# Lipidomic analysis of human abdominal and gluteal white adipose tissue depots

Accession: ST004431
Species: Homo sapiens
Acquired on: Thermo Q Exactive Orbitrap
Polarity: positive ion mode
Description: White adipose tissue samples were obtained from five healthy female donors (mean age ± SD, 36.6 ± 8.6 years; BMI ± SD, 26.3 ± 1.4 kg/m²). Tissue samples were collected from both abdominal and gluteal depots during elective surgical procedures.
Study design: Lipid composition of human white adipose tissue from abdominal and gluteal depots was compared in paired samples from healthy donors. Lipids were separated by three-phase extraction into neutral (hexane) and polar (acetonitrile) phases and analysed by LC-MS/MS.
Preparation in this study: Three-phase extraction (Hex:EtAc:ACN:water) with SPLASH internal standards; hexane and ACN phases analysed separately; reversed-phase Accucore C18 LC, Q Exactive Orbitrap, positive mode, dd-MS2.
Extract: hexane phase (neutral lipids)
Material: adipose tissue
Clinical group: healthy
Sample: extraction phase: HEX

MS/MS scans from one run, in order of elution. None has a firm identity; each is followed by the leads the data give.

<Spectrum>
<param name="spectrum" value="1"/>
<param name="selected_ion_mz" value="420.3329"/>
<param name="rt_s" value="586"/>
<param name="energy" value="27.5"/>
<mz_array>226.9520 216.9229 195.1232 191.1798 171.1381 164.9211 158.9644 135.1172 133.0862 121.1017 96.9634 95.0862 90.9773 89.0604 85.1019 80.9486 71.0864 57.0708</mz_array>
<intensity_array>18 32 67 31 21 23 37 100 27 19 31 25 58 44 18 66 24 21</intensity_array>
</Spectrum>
Tentative composition C22H46NO6+.
Peaks:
57.0708: C4H9+
71.0864: C5H11+
85.1019: C6H13+
95.0862: C7H11+
171.1381: C10H19O2+
191.1798: C14H23+
195.1232: C8H19O5+

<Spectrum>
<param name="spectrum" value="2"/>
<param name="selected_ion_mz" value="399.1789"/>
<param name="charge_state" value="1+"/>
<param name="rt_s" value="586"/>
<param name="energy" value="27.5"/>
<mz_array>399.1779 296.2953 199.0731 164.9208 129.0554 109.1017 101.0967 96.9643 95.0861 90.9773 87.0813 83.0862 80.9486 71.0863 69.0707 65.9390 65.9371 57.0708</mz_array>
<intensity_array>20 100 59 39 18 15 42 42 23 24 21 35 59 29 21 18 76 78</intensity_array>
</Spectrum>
Composition C18H32KO7+; not identified further. Another ion of the same compound would help confirm this.

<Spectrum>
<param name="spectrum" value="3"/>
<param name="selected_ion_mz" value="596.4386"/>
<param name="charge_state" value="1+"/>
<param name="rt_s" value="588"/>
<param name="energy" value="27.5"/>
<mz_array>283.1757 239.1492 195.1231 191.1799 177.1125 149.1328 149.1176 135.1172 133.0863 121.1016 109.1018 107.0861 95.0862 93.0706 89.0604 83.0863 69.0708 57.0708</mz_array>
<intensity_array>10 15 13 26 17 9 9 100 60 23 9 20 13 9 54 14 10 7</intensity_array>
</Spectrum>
Tentative composition C30H62NO10+.
Peaks:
57.0708: C4H9+
69.0708: C5H9+
83.0863: C6H11+
89.0604: C4H9O2+
93.0706: C7H9+
95.0862: C7H11+
107.0861: C8H11+
109.1018: C8H13+
133.0863: C6H13O3+
177.1125: C8H17O4+
191.1799: C14H23+
195.1231: C8H19O5+
239.1492: C10H23O6+
283.1757: C12H27O7+

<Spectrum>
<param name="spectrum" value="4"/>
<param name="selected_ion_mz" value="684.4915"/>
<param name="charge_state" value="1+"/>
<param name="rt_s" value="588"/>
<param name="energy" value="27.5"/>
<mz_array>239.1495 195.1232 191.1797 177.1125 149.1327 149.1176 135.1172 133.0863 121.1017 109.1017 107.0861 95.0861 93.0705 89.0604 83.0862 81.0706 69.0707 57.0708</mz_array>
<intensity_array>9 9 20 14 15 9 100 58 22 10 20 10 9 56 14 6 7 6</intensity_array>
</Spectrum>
Ion C34H70NO12+, likely [M+NH4]+ of C34H66O12; structure open.
Peaks:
57.0708: C4H9+
69.0707: C5H9+
81.0706: C6H9+
83.0862: C6H11+
89.0604: C4H9O2+
93.0705: C7H9+
95.0861: C7H11+
107.0861: C8H11+
109.1017: C8H13+
133.0863: C6H13O3+
177.1125: C8H17O4+
191.1797: C14H23+
195.1232: C8H19O5+
239.1495: C10H23O6+
Candidates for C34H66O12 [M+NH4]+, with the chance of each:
CC(C)CC(C)(C#CC(C)(CC(C)C)OCCOCCOCCOCCOCCO)OCCOCCOCCOCCOCCO, p=0.35
none of these, p=0.65

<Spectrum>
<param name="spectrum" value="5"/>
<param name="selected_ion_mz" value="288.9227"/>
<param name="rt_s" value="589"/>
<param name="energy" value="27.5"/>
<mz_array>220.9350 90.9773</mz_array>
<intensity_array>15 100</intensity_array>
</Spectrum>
Likely inorganic or metal-containing ion.

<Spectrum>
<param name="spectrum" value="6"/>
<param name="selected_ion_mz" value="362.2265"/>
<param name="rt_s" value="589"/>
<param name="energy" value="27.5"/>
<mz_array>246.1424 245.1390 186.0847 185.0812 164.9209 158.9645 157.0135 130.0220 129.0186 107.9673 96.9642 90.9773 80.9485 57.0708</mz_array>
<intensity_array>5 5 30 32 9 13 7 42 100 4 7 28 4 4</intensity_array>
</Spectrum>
[M+H]+ of C18H32O7, probably Tributyl citrate, CCCCOC(=O)CC(O)(CC(=O)OCCCC)C(=O)OCCCC. What was isolated is the M+1 isotope of that ion.

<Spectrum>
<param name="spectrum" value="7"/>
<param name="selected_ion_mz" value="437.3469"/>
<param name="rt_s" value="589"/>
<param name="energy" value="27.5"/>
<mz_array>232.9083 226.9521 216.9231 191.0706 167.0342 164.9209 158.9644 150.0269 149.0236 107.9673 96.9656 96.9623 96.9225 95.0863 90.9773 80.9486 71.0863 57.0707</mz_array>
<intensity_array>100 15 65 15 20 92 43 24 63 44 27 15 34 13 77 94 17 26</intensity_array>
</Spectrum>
Composition C26H46NO4+; not identified further. What was isolated is the M+1 isotope of that ion.

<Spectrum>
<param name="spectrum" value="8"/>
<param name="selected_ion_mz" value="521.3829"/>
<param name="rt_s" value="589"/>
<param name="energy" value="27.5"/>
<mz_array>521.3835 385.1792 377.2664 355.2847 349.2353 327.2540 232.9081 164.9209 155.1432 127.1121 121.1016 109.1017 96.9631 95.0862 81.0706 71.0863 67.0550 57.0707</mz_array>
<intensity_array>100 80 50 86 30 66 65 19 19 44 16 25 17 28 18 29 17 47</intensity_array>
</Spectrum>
Ion C29H54NaO6+, likely [M+Na]+ of C29H54O6; structure open.
Peaks:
57.0707: C4H9+
67.0550: C5H7+
71.0863: C5H11+
81.0706: C6H9+
95.0862: C7H11+
109.1017: C8H13+
127.1121: C8H15O+
155.1432: C10H19O+
327.2540: C19H35O4+ (C10H19NaO2 lost)
521.3835: C29H54NaO6+ (precursor)

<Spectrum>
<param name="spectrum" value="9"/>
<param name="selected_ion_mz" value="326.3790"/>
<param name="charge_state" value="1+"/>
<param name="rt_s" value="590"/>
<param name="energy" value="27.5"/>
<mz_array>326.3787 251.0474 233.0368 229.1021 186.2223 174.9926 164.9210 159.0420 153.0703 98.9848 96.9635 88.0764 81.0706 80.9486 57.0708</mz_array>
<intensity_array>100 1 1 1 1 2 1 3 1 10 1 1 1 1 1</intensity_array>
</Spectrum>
Tentative composition C22H48N+.

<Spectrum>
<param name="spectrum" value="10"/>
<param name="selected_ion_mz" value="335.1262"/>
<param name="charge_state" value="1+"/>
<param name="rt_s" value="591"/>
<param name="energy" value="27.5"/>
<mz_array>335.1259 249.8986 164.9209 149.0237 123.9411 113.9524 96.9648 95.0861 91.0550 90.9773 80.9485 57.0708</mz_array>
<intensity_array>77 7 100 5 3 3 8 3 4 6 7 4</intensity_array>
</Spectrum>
Composition C19H20NaO4+; not identified further. Another ion of the same compound would help confirm this. Much of the strong signal is not assigned to this ion.

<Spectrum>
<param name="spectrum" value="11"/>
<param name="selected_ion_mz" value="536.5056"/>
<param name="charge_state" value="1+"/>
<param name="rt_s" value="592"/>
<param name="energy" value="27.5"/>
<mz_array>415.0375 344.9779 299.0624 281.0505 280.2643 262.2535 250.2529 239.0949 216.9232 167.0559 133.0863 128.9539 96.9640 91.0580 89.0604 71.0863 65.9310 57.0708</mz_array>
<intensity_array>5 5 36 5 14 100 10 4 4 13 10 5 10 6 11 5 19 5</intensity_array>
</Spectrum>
Ion C34H66NO3+, likely [M+H]+ of C34H65NO3; structure open.
Peaks:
57.0708: C4H9+
71.0863: C5H11+
262.2535: C18H32N+
280.2643: C18H34NO+

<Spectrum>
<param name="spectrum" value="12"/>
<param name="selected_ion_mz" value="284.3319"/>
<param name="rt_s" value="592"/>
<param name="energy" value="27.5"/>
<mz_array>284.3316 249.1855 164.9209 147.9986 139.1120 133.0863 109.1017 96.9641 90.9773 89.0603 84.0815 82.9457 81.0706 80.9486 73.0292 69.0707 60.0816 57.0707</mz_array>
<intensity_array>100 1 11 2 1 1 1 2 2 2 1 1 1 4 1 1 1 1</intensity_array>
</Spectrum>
Tentative composition C19H42N+. This spectrum alone may not be enough to confirm it. The spectrum may be mixed.

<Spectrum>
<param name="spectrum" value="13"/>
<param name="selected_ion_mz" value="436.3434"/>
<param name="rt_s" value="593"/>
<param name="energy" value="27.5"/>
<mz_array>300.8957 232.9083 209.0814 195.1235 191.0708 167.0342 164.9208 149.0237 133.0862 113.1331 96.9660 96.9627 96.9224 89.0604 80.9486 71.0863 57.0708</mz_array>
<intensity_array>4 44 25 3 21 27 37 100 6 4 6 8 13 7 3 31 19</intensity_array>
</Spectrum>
[M+NH4]+ of C26H42O4; a weak lead is Diisononyl phthalate, CC(C)CCCCCCOC(=O)c1ccccc1C(=O)OCCCCCCC(C)C or something close to it.
Peaks:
57.0708: C4H9+
71.0863: C5H11+
149.0237: C8H5O3+
167.0342: C8H7O4+
191.0708: C11H11O3+
209.0814: C11H13O4+
Candidates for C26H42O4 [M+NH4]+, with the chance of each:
Diisononyl phthalate, CC(C)CCCCCCOC(=O)c1ccccc1C(=O)OCCCCCCC(C)C, p=0.27
3-O-pentadecyl 1-O-propyl benzene-1,3-dicarboxylate, CCCCCCCCCCCCCCCOC(=O)c1cccc(C(=O)OCCC)c1, p=0.03
Dinonyl phthalate, CCCCCCCCCOC(=O)c1ccccc1C(=O)OCCCCCCCCC, p=0.03
Octyl decyl phthalate, CCCCCCCCCCOC(=O)c1ccccc1C(=O)OCCCCCCCC, p=0.03
none of these, p=0.64

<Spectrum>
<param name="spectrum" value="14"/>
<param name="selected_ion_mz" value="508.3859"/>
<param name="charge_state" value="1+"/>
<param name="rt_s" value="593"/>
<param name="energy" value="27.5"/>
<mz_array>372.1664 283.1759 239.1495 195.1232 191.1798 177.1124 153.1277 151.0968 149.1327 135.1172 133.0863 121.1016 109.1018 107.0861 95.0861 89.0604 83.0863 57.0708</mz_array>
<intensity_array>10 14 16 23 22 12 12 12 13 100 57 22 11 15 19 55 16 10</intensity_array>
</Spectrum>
Ion C26H54NO8+, likely [M+NH4]+ of C26H50O8; structure open.
Peaks:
57.0708: C4H9+
83.0863: C6H11+
89.0604: C4H9O2+
95.0861: C7H11+
107.0861: C8H11+
109.1018: C8H13+
133.0863: C6H13O3+
151.0968: C6H15O4+
153.1277: C10H17O+
177.1124: C8H17O4+
191.1798: C14H23+
195.1232: C8H19O5+
239.1495: C10H23O6+
283.1759: C12H27O7+

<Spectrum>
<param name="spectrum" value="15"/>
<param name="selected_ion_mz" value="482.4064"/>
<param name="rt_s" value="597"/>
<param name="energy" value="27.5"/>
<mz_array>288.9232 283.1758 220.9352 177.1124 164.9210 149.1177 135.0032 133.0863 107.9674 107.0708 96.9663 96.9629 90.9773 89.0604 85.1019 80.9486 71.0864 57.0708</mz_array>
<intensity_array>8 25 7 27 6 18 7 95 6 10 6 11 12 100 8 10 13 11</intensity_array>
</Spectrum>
Ion C25H56NO7+, likely [M+NH4]+ of C25H52O7; structure open.
Peaks:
57.0708: C4H9+
71.0864: C5H11+
85.1019: C6H13+
107.0708: C4H11O3+
283.1758: C12H27O7+ (C13H29N lost)
Candidates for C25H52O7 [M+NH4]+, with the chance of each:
CCCCCCCCCCCCCOCCOCCOCCOCCOCCOCCO, p=0.14
CCCCCCCCCCCC(C)OCCOCCOCCOCCOCCOCCO (in silico), p=0.08
none of these, p=0.78

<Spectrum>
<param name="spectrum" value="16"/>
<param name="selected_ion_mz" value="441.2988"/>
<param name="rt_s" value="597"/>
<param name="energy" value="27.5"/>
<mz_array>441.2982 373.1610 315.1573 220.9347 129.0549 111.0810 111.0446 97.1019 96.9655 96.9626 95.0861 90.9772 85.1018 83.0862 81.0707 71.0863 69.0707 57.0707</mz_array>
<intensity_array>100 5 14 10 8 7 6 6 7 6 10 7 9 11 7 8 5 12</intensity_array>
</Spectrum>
[M+Na]+ of C26H42O4; a weak lead is Diisononyl phthalate, CC(C)CCCCCCOC(=O)c1ccccc1C(=O)OCCCCCCC(C)C or something close to it. Another ion of the same compound would help confirm this.
Peaks:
57.0707: C4H9+
69.0707: C5H9+
71.0863: C5H11+
81.0707: C6H9+
83.0862: C6H11+
85.1018: C6H13+
95.0861: C7H11+
97.1019: C7H13+
111.0446: C6H7O2+
111.0810: C7H11O+
129.0549: C6H9O3+
315.1573: C17H24NaO4+ (C9H18 lost)
441.2982: C26H42NaO4+ (precursor)

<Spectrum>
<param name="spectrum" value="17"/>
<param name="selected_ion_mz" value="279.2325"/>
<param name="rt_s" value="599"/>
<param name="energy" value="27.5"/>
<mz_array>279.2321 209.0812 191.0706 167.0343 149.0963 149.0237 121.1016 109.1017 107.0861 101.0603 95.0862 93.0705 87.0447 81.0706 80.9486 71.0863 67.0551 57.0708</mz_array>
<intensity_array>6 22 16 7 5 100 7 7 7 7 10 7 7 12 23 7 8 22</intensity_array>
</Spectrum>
Composition C18H31O2+; not identified further. Another ion of the same compound would help confirm this. Much of the strong signal is not assigned to this ion. The spectrum may be mixed.

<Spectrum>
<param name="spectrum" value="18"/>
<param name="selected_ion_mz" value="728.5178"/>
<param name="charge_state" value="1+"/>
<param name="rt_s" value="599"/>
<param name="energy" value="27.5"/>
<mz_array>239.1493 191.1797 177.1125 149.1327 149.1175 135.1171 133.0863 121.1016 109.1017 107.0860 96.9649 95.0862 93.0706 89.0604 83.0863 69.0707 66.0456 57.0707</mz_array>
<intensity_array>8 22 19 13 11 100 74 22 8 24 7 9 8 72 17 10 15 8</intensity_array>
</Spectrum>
Tentative composition C36H74NO13+. This spectrum alone may not be enough to confirm it.
Peaks:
57.0707: C4H9+
69.0707: C5H9+
83.0863: C6H11+
89.0604: C4H9O2+
93.0706: C7H9+
95.0862: C7H11+
107.0860: C8H11+
109.1017: C8H13+
133.0863: C6H13O3+
177.1125: C8H17O4+
191.1797: C14H23+
239.1493: C10H23O6+
Candidates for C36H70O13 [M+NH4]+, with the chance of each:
CCCCCCCCCC(=O)OCCOCCOCCOCCOCCOCCOCCOCCOCCOCCOC(=O)CCCCC, p=0.12
CCCCC(CC)C(=O)OCCOCCOCCOCCOCCOCCOCCOCCOCCOCCOC(=O)C(CC)CCCC, p=0.08
CCCCCCCC(=O)OCCOCCOCCOCCOCCOCCOCCOCCOCCOCCOC(=O)C(CC)CCCC, p=0.04
none of these, p=0.76

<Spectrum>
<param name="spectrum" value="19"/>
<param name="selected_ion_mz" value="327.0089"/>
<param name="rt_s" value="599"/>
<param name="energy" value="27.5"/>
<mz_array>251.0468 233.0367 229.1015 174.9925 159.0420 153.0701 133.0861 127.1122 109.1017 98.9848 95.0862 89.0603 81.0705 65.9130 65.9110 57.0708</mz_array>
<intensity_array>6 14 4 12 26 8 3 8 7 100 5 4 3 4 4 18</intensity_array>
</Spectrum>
Tentative composition C9H19Cl3O4P+. The spectrum may be mixed.

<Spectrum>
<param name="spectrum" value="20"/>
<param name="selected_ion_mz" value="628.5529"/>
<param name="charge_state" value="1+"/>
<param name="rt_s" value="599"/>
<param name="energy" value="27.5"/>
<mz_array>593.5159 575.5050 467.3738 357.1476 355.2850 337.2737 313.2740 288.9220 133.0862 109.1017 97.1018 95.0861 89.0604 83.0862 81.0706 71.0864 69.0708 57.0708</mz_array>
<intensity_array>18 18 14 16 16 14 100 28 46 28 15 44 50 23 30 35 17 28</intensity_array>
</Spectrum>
Composition C37H74NO6+; not identified further. Class: Glycerolipids.
Peaks:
57.0708: C4H9+
69.0708: C5H9+
71.0864: C5H11+
81.0706: C6H9+
83.0862: C6H11+
95.0861: C7H11+
97.1018: C7H13+
109.1017: C8H13+
355.2850: C21H39O4+
575.5050: C37H67O4+ (2 H2O + NH3 lost)
593.5159: C37H69O5+ (H2O + NH3 lost)

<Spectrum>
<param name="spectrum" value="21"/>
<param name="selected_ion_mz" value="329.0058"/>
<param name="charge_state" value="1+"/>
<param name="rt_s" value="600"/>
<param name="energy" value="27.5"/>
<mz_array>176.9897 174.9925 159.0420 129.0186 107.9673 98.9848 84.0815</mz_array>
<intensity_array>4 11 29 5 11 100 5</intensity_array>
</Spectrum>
Tentative composition C9H19Cl3O4P+. What was isolated is the M+2 isotope of that ion.

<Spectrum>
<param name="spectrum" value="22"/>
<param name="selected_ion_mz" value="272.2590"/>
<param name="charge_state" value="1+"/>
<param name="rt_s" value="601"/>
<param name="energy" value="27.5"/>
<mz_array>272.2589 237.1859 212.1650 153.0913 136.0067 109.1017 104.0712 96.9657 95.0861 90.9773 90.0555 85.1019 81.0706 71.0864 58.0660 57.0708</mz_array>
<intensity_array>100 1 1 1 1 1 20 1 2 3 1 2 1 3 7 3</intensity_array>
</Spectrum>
Likely 2-(Dodecyldimethylammonio)acetate, CCCCCCCCCCCC[N+](C)(C)CC(=O)[O-] or a close isomer (C16H33NO2, [M+H]+).
Peaks:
57.0708: C4H9+
58.0660: C3H8N+
71.0864: C5H11+
81.0706: C6H9+ (C10H25NO2 lost)
85.1019: C6H13+ (C10H21NO2 lost)
95.0861: C7H11+ (C9H23NO2 lost)
104.0712: C4H10NO2+ (C12H24 lost)
272.2589: C16H34NO2+ (precursor)
Candidates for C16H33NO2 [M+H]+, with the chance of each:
2-(Dodecyldimethylammonio)acetate, CCCCCCCCCCCC[N+](C)(C)CC(=O)[O-], p=0.72
none of these, p=0.28

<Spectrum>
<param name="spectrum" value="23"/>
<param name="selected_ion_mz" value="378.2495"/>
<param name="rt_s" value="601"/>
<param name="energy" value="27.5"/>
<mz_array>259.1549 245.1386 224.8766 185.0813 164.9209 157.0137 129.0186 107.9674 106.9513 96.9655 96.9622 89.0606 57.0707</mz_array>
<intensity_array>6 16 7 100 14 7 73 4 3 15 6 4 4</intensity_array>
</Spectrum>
[M+NH4]+ of C18H32O7, probably Tributyl citrate, CCCCOC(=O)CC(O)(CC(=O)OCCCC)C(=O)OCCCC.
Peaks:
89.0606: C4H9O2+
129.0186: C5H5O4+
157.0137: C6H5O5+
185.0813: C9H13O4+ (C9H23NO3 lost)
245.1386: C12H21O5+ (piece *C(O)(CC(=O)OCCCC)C(=O)OCCCC)
259.1549: C13H23O5+ (C5H13NO2 lost)
Candidates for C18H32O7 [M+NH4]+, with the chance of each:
Tributyl citrate, CCCCOC(=O)CC(O)(CC(=O)OCCCC)C(=O)OCCCC, p=0.71
tris(2-methylpropyl) 2-hydroxypropane-1,2,3-tricarboxylate, CC(C)COC(=O)CC(O)(CC(=O)OCC(C)C)C(=O)OCC(C)C, p=0.05
dibutyl 2-(1-butylperoxyethenyl)-2-hydroxybutanedioate, C=C(OOCCCC)C(O)(CC(=O)OCCCC)C(=O)OCCCC, p=0.03
none of these, p=0.21

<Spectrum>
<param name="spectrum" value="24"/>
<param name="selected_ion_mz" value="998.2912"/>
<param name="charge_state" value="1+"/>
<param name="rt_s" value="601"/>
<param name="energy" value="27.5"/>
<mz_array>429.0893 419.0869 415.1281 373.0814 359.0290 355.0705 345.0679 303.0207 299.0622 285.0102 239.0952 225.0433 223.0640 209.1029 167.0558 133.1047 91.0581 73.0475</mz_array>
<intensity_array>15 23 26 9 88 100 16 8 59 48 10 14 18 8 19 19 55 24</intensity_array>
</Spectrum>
Likely siloxane background ion.

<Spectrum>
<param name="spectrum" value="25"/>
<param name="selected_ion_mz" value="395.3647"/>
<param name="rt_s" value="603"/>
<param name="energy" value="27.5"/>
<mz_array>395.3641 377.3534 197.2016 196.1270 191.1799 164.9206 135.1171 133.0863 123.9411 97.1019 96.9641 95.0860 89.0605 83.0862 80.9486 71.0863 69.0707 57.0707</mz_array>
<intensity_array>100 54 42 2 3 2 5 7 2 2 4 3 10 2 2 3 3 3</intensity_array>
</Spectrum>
Tentative composition C24H47N2O2+.
Peaks:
57.0707: C4H9+
69.0707: C5H9+
71.0863: C5H11+
83.0862: C6H11+
95.0860: C7H11+
97.1019: C7H13+
191.1799: C14H23+
197.2016: C12H25N2+ (C12H22O2 lost)
377.3534: C24H45N2O+ (H2O lost)
395.3641: C24H47N2O2+ (precursor)
Candidates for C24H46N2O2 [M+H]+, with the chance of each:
1,14-diazacyclohexacosane-2,15-dione, O=C1CCCCCCCCCCCNC(=O)CCCCCCCCCCCN1, p=0.35
none of these, p=0.65
